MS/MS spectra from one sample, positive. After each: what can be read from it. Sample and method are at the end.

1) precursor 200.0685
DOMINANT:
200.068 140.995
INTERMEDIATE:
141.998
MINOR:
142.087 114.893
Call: Ion C7H15KNO3+, likely [M+K]+ of C7H15NO3; structure open. Class: Organonitrogen compounds. This ion alone may not settle the call. Elutes at 0.3 min.
Annotated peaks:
- 200.068 precursor
- 140.995 C4H6KO3+ loss of C3H9N

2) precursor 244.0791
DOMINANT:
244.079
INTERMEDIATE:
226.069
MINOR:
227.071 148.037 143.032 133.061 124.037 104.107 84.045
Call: [M+Na]+ of C8H15NO6; best candidate, uncertain: N-Acetyl-D-Mannosamine, CC(=O)NC(C=O)C(O)C(O)C(O)CO. Class: Organooxygen compounds. Elutes at 0.3 min.
Possible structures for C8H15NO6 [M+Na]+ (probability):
- N-Acetyl-D-Mannosamine, CC(=O)NC(C=O)C(O)C(O)C(O)CO: 0.66
- N-acetylglucosamine, CC(=O)NC1C(O)OC(CO)C(O)C1O: 0.07
- not listed: 0.27
Annotated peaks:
- 244.079 precursor
- 226.069 C8H13NNaO5+ loss of H2O
- 143.032 C4H8NaO4+ loss of C4H7NO2
- 124.037 C4H7NNaO2+ loss of C4H8O4
- 104.107 C5H14NO+ loss of C3HNaO5
- 84.045 C4H6NO+ loss of C4H9NaO5

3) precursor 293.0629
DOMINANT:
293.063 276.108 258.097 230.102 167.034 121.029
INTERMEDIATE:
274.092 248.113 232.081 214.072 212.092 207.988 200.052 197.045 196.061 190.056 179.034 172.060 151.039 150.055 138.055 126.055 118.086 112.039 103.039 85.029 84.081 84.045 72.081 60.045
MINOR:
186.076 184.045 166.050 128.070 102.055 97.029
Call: Small ions: 118.086 C5H12NO2+, 112.039 C5H6NO2+, 103.039 C4H7O3+, 102.055 C4H8NO2+, 85.029 C4H5O2+, 84.081 C5H10N+, 84.045 C4H6NO+, 72.081 C4H10N+, 60.045 C2H6NO+. No confident formula. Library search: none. Elutes at 0.3 min.

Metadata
Sample origin: Homo sapiens
Mass spectrometer: Q Exactive
Study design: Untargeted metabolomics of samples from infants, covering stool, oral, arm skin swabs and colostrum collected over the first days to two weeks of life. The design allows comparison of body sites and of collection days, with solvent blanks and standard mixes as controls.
Run details: material: feces; extract: ethanol-water (9:1); method: C18 reverse phase, positive ESI, Q Exactive; time: day 1
